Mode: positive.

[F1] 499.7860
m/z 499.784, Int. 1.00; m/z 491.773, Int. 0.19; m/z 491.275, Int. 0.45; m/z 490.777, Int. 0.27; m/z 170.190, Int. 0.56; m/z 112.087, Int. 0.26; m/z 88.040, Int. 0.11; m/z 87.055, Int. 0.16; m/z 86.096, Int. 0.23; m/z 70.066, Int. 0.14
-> Small ions: 170.190 C11H24N+, 112.087 C5H10N3+, 88.040 C3H6NO2+, 87.055 C3H7N2O+, 86.096 C5H12N+. Elutes at 545 s.

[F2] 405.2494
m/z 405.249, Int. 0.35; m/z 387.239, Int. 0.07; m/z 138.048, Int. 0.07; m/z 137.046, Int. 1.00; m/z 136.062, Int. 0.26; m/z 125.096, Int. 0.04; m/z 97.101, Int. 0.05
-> Likely formula C21H32N4O4 ([M+H]+, ion C21H33N4O4+). A better scan would help confirm this. (p = 0.75). Elutes at 553 s.
Fragment ions: 405.249: C21H33N4O4+ (precursor) | 387.239: C21H31N4O3+ | 137.046: C5H5N4O+ | 97.101: C7H13+

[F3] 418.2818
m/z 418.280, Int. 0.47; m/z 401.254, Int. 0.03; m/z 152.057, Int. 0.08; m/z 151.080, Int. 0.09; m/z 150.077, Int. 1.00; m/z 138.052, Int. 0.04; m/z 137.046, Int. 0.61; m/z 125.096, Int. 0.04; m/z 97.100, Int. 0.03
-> Small ions: 150.077 C6H8N5+, 137.046 C5H5N4O+. Elutes at 561 s.

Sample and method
Organism or sample type: Pseudoalteromonas
Mass spectrometer: impact II
Study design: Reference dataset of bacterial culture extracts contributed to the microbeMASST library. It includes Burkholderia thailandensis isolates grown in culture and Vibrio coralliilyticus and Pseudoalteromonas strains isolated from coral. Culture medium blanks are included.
Sample metadata: material: bacterial culture from coral isolate; extract: dried (lyophilized) material
MassIVE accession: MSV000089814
